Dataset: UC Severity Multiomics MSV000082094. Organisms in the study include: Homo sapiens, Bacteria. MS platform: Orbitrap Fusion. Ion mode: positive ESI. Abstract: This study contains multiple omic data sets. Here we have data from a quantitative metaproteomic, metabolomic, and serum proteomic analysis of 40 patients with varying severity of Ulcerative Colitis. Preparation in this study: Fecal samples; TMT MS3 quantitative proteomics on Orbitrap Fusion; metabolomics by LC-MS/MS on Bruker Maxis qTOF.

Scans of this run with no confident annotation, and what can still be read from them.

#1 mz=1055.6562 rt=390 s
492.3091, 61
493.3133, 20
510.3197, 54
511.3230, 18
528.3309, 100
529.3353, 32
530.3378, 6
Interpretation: Best ion formula, uncertain: C62H91N2O12+.

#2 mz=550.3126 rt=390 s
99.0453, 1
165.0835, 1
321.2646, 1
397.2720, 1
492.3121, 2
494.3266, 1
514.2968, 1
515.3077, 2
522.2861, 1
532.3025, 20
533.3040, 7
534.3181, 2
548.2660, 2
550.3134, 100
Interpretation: Likely formula C31H45NO6 ([M+Na]+, ion C31H45NNaO6+). This scan alone may not settle the call. Confidence 0.70.
Assigned peaks: 492.3121: C31H42NO4+ (loss of H3NaO2) | 532.3025: C31H43NNaO5+ (loss of H2O) | 550.3134: C31H45NNaO6+ precursor

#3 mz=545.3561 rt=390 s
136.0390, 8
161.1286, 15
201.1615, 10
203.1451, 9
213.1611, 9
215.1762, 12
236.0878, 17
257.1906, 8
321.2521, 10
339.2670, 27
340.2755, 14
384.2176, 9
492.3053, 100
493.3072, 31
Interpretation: Likely formula C31H45NO6 ([M+NH4]+, ion C31H49N2O6+). Confidence 0.73.
Assigned peaks: 136.0390: C7H6NO2+ | 161.1286: C7H17N2O2+ | 201.1615: C15H21+ | 257.1906: C18H25O+ | 321.2521: C19H33N2O2+ | 339.2670: C24H35O+ | 340.2755: C24H36O+• | 384.2176: C23H30NO4+ (loss of C8H19NO2) | 492.3053: C31H42NO4+ (loss of 2 H2O + NH3)
Candidates for C31H45NO6 [M+NH4]+, with the chance of each: CC(CCC(=O)Nc1ccc(O)c(C(=O)O)c1)C1CCC2C3C(O)CC4CC(O)CCC4(C)C3CCC12C, p=0.35 | not listed, p=0.65

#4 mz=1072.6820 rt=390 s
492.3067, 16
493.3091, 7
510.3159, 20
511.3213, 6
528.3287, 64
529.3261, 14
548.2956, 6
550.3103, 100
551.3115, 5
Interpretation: Best ion formula, uncertain: C62H94N3O12+. This ion alone may not settle the call. Much of the strong signal is not assigned to this ion.

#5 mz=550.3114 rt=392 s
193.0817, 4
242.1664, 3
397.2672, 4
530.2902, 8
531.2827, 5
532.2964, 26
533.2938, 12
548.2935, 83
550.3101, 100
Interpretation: Best ion formula, uncertain: C31H45NNaO6+. This scan alone may not settle the call.

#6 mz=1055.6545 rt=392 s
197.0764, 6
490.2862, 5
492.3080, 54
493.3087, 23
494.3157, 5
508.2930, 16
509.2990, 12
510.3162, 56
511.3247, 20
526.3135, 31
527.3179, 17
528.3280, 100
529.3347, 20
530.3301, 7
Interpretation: Best ion formula, uncertain: C62H91N2O12+. Confidence 0.72.
Assigned peaks: 197.0764: C5H13N2O6+ | 492.3080: C31H42NO4+ | 511.3247: C28H47O8+

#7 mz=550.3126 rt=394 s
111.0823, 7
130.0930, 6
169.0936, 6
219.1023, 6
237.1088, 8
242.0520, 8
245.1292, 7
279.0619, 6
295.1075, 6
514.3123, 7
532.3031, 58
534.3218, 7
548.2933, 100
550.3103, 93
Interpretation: Best ion formula, uncertain: C31H45NNaO6+. This scan alone may not settle the call.

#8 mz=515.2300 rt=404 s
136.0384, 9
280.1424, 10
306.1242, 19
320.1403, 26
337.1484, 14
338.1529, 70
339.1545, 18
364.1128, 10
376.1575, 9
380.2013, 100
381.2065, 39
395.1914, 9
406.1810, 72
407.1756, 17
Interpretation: Likely formula C31H31FN2O4 ([M+H]+, ion C31H32FN2O4+). Confidence 0.79.
Assigned peaks: 136.0384: C7H6NO2+ | 395.1914: C27H24FN2+ (loss of C4H8O4)
Candidates for C31H31FN2O4 [M+H]+, with the chance of each: CC(C)c1c(C(=O)Nc2ccc(O)cc2)c(-c2ccccc2)c(-c2ccc(F)cc2)n1CCCCC(=O)O (in silico), p=0.16 | not listed, p=0.84

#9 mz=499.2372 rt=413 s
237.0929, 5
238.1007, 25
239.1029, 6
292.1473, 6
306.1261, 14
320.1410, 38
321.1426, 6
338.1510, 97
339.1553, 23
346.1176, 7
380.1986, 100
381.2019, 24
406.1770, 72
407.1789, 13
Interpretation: Likely CC(C)c1c(C(=O)Nc2ccccc2)c(-c2ccccc2)c(-c2ccc(F)cc2)n1CCCCC(=O)O (C31H31FN2O3, [M+H]+). Confidence 0.74.
Assigned peaks: 238.1007: C16H13FN+ | 292.1473: C20H19FN+
Candidates for C31H31FN2O3 [M+H]+, with the chance of each: CC(C)c1c(C(=O)Nc2ccccc2)c(-c2ccccc2)c(-c2ccc(F)cc2)n1CCCCC(=O)O, p=0.74 | not listed, p=0.26

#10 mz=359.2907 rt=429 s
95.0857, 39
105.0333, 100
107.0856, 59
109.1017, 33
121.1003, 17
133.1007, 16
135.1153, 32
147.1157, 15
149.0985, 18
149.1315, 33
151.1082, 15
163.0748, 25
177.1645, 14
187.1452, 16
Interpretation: Best ion formula, uncertain: C24H39O2+. Confidence 0.84.
Assigned peaks: 95.0857: C7H11+ | 105.0333: C7H5O+ | 107.0856: C8H11+ | 109.1017: C8H13+ | 121.1003: C9H13+ | 133.1007: C10H13+ | 135.1153: C10H15+ | 147.1157: C11H15+ | 149.1315: C11H17+ | 163.0748: C10H11O2+ (loss of C14H28)

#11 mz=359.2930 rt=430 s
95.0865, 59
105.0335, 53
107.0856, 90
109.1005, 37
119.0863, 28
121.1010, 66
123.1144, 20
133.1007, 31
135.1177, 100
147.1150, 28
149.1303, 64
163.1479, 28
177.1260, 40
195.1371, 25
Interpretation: [M+H-H2O]+ of C24H40O3; best candidate, uncertain: Lithocholic acid, CC(CCC(=O)O)C1CCC2C3CCC4CC(O)CCC4(C)C3CCC12C. Class: Steroids and steroid derivatives. Confidence 0.58.
Assigned peaks: 105.0335: C7H5O+ | 107.0856: C8H11+ | 109.1005: C8H13+ | 121.1010: C9H13+ | 133.1007: C10H13+ | 147.1150: C11H15+ | 163.1479: C12H19+ (loss of C12H20O2) | 177.1260: C12H17O+ (loss of C12H22O) | 195.1371: C12H19O2+ (loss of C12H20)
Candidates for C24H40O3 [M+H-H2O]+, with the chance of each: Lithocholic acid, CC(CCC(=O)O)C1CCC2C3CCC4CC(O)CCC4(C)C3CCC12C, p=0.58 | CC(CCC(=O)O)C1CCC2C3CCC4CCCC(O)C4(C)C3CCC12C, p=0.04 | 7alpha-Hydroxy-5beta-cholan-24-oic Acid, CC(CCC(=O)O)C1CCC2C3C(O)CC4CCCCC4(C)C3CCC12C, p=0.03 | not listed, p=0.35

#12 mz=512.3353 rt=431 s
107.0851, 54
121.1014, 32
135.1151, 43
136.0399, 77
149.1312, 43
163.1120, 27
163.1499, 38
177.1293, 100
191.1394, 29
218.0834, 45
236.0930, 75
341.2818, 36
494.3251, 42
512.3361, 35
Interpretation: Likely formula C31H45NO5 ([M+H]+, ion C31H46NO5+). Class: Steroids and steroid derivatives. Confidence 0.94.
Assigned peaks: 107.0851: C8H11+ | 121.1014: C9H13+ | 135.1151: C10H15+ | 136.0399: C7H6NO2+ | 149.1312: C11H17+ | 163.1120: C11H15O+ | 341.2818: C24H37O+ (loss of C7H9NO4) | 494.3251: C31H44NO4+ (loss of H2O) | 512.3361: C31H46NO5+ precursor
Candidates for C31H45NO5 [M+H]+, with the chance of each: CC(CCC(=O)Nc1ccc(O)c(C(=O)O)c1)C1CCC2C3CCC4CC(O)CCC4(C)C3CCC12C (in silico), p=0.20 | CC(CCC(=O)Nc1ccc(O)c(C(=O)O)c1)C1CCC2C3C(O)CC4CCCCC4(C)C3CCC12C, p=0.05 | not listed, p=0.75

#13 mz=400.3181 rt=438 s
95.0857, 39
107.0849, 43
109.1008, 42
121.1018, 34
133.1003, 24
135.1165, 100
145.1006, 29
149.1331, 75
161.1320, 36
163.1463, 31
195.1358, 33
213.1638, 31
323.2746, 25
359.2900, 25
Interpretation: By mass alone: 161.1320 C12H17+, 145.1006 C11H13+, 135.1165 C10H15+, 133.1003 C10H13+, 121.1018 C9H13+, 109.1008 C8H13+, 107.0849 C8H11+, 95.0857 C7H11+.

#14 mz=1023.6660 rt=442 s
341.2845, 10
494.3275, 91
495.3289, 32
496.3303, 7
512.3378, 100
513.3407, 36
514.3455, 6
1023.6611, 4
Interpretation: Best ion formula, uncertain: C62H91N2O10+. Confidence 0.90.
Assigned peaks: 341.2845: C24H37O+ | 1023.6611: C62H91N2O10+ precursor

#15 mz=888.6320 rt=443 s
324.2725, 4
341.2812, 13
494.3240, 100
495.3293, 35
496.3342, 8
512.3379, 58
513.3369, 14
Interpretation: Best ion formula, uncertain: C50H86N3O10+. This ion alone may not settle the call. Confidence 0.67.
Assigned peaks: 341.2812: C24H37O+

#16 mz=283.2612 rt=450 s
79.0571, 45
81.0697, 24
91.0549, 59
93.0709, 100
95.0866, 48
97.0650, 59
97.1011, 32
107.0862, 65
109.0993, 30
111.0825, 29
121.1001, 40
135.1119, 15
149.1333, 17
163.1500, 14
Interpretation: The ion is C18H35O2+. This scan alone may not settle the call.

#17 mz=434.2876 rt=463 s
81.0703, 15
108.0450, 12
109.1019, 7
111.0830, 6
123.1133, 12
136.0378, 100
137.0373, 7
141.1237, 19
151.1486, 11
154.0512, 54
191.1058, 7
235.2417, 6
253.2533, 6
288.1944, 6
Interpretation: Best ion formula, uncertain: C25H40NO5+. Confidence 0.85.
Assigned peaks: 81.0703: C6H9+ | 108.0450: C6H6NO+ | 109.1019: C8H13+ | 136.0378: C7H6NO2+ | 151.1486: C11H19+ | 191.1058: C12H15O2+ | 235.2417: C17H31+ (loss of C8H9NO5) | 253.2533: C17H33O+ (loss of C8H7NO4) | 288.1944: C18H26NO2+ (loss of C7H14O3)
Candidates for C25H39NO5 [M+H]+, with the chance of each: 3-Nitrobenzyl 3-oxooctadecanoate, CCCCCCCCCCCCCCCC(=O)CC(=O)OCc1cccc([N+](=O)[O-])c1, p=0.15 | not listed, p=0.85

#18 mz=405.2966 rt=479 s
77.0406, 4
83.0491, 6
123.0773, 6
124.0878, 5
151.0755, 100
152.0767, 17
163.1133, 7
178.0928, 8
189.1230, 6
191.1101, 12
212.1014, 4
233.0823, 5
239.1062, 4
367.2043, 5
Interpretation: [M+H]+ of C25H40O4; a weak lead is 11'-Carboxy-gamma-chromanol, Cc1c(O)cc2c(c1C)OC(C)(CCCC(C)CCCC(C)CCC(=O)O)CC2 or something close to it. This scan alone may not settle the call. Confidence 0.65.
Assigned peaks: 83.0491: C5H7O+ | 151.0755: C9H11O2+
Candidates for C25H40O4 [M+H]+, with the chance of each: 11'-Carboxy-gamma-chromanol, Cc1c(O)cc2c(c1C)OC(C)(CCCC(C)CCCC(C)CCC(=O)O)CC2, p=0.65 | not listed, p=0.35

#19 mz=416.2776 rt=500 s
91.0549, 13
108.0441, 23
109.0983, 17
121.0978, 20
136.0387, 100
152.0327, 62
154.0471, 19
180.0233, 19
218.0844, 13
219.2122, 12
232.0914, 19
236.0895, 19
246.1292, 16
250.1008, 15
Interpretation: Best ion formula, uncertain: C25H38NO4+. Confidence 0.55.
Assigned peaks: 91.0549: C7H7+ | 152.0327: C7H6NO3+ | 236.0895: C12H14NO4+ (loss of C13H24)

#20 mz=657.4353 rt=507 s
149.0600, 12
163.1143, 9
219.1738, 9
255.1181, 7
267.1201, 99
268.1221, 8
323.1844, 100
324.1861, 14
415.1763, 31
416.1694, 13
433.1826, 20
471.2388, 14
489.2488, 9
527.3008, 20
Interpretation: [M+H]+ of C39H60O8; best candidate, uncertain: CC(C)(C)c1cc(CCC(=O)OCC(CO)(CO)COC(=O)CCc2cc(C(C)(C)C)c(O)c(C(C)(C)C)c2)cc(C(C)(C)C)c1O. Class: Benzene and substituted derivatives. Confidence 0.61.
Assigned peaks: 149.0600: C9H9O2+ | 219.1738: C15H23O+ | 267.1201: C14H19O5+ | 323.1844: C18H27O5+ | 415.1763: C23H27O7+ | 433.1826: C23H29O8+ | 471.2388: C27H35O7+ (loss of C12H26O) | 489.2488: C27H37O8+ (loss of C12H24) | 527.3008: C31H43O7+ (loss of C8H18O)
Candidates for C39H60O8 [M+H]+, with the chance of each: CC(C)(C)c1cc(CCC(=O)OCC(CO)(CO)COC(=O)CCc2cc(C(C)(C)C)c(O)c(C(C)(C)C)c2)cc(C(C)(C)C)c1O, p=0.61 | CC(C)(C)c1cc(CCC(=O)OCC(C)(COC(=O)CCc2cc(C(C)(C)C)c(O)c(C(C)(C)C)c2)C(O)O)cc(C(C)(C)C)c1O, p=0.07 | not listed, p=0.32

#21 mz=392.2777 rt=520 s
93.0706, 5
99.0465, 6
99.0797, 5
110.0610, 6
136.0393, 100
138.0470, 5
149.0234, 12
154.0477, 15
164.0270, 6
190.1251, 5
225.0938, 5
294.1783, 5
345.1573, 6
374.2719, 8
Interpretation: Likely formula C23H37NO4 ([M+H]+, ion C23H38NO4+). Confidence 0.80.
Assigned peaks: 93.0706: C7H9+ | 99.0797: C6H11O+ | 136.0393: C7H6NO2+ | 149.0234: C8H5O3+

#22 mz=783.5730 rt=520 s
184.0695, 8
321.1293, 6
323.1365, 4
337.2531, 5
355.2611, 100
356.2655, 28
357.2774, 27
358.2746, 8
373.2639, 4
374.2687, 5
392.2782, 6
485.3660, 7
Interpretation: [M+H]+ of C48H78O8; a weak lead is CC(CCC(=O)O)C1CCC2C3C(O)CC4CC(OC(=O)CCC(C)C5CCC6C7C(O)CC8CC(O)CCC8(C)C7CC(O)C56C)CCC4(C)C3CCC12C or something close to it. This scan alone may not settle the call. Confidence 0.51.
Assigned peaks: 321.1293: C17H21O6+ | 337.2531: C24H33O+ | 355.2611: C24H35O2+ | 357.2774: C24H37O2+
Candidates for C48H78O8 [M+H]+, with the chance of each: CC(CCC(=O)O)C1CCC2C3C(O)CC4CC(OC(=O)CCC(C)C5CCC6C7C(O)CC8CC(O)CCC8(C)C7CC(O)C56C)CCC4(C)C3CCC12C, p=0.31 | CC(CCC(=O)OC1CCC2(C)C(C1)CC(O)C1C2CC(O)C2(C)C(C(C)CCC(=O)O)CCC12)C1CCC2C3CCC4CC(O)CCC4(C)C3CC(O)C12C, p=0.08 | CC(CCC(=O)OC1CCC2(C)C(C1)CC(O)C1C2CC(O)C2(C)C(C(C)CCC(=O)O)CCC12)C1CCC2C3C(O)CC4CC(O)CCC4(C)C3CCC12C, p=0.05 | not listed, p=0.56

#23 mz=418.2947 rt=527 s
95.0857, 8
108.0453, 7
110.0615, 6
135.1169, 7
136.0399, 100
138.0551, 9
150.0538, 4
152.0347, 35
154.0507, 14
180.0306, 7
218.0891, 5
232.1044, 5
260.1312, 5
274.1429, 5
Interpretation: Best ion formula, uncertain: C25H40NO4+. This scan alone may not settle the call.

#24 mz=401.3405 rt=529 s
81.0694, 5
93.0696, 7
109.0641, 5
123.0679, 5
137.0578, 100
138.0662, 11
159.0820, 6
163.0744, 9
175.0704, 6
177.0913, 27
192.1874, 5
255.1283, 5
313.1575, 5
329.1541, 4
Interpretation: The ion is C27H45O2+. This scan alone may not settle the call. Much of the strong signal is not assigned to this ion.

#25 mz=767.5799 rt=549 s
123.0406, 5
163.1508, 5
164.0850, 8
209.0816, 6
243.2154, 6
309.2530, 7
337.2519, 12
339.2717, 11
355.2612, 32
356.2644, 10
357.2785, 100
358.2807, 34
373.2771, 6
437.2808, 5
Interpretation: Likely CC(CCC(=O)OC1CCC2(C)C(C1)CC(O)C1C2CCC2(C)C(C(C)CCC(=O)O)CCC12)C1CCC2C3CC(O)C4CC(O)CCC4(C)C3CCC12C or a close isomer (C48H78O7, [M+H]+). Class: Steroids and steroid derivatives. Confidence 0.75.
Assigned peaks: 337.2519: C24H33O+ | 355.2612: C24H35O2+ | 357.2785: C24H37O2+
Candidates for C48H78O7 [M+H]+, with the chance of each: CC(CCC(=O)OC1CCC2(C)C(C1)CC(O)C1C2CCC2(C)C(C(C)CCC(=O)O)CCC12)C1CCC2C3C(O)CC4CC(O)CCC4(C)C3CCC12C, p=0.15 | CC(CCC(=O)OC1CCC2(C)C(C1)CC(O)C1C2CCC2(C)C(C(C)CCC(=O)O)CCC12)C1CCC2C3CC(O)C4CC(O)CCC4(C)C3CCC12C, p=0.04 | not listed, p=0.81

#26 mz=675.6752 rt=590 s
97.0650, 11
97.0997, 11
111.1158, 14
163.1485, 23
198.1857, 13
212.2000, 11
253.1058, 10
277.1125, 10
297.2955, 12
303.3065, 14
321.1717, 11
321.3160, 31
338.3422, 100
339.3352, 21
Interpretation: The ion is C44H87N2O2+. This scan alone may not settle the call. Confidence 0.91.
Assigned peaks: 97.0650: C6H9O+ | 97.0997: C7H13+ | 111.1158: C8H15+ | 163.1485: C12H19+ | 198.1857: C12H24NO+ | 212.2000: C13H26NO+ | 321.3160: C22H41O+ | 338.3422: C22H44NO+ | 339.3352: C21H43N2O+

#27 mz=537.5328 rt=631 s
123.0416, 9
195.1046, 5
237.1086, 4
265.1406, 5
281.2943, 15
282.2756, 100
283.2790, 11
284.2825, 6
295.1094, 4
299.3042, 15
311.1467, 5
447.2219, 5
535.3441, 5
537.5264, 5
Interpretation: Best ion formula, uncertain: C34H69N2O2+. Confidence 0.53.
Assigned peaks: 281.2943: C18H37N2+ | 282.2756: C18H36NO+ | 299.3042: C18H39N2O+ | 537.5264: C34H69N2O2+ precursor
Candidates for C34H68N2O2 [M+H]+, with the chance of each: N-[2-(hexadecanoylamino)ethyl]hexadecanamide, CCCCCCCCCCCCCCCC(=O)NCCNC(=O)CCCCCCCCCCCCCCC, p=0.39 | not listed, p=0.61

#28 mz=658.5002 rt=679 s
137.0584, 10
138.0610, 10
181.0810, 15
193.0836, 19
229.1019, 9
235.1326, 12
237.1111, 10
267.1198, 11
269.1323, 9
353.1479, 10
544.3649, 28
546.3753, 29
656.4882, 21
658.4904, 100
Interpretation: Not annotated.

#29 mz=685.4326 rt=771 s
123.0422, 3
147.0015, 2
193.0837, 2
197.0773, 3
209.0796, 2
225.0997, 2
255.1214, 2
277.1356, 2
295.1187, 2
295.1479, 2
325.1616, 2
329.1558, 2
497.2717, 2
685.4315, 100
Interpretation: Best ion formula, uncertain: C42H63NaO4P+. This ion alone may not settle the call.

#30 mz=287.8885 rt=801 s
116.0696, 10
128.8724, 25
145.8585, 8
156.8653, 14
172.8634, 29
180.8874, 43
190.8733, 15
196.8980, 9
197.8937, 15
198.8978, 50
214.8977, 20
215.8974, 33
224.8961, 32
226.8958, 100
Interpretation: Reads as inorganic or metal-containing ion. This scan alone may not settle the call. Confidence 0.78.

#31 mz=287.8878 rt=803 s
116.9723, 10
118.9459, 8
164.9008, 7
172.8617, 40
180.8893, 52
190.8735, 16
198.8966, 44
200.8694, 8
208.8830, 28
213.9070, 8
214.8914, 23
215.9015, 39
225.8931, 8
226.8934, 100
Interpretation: Reads as inorganic or metal-containing ion. Confidence 0.80.
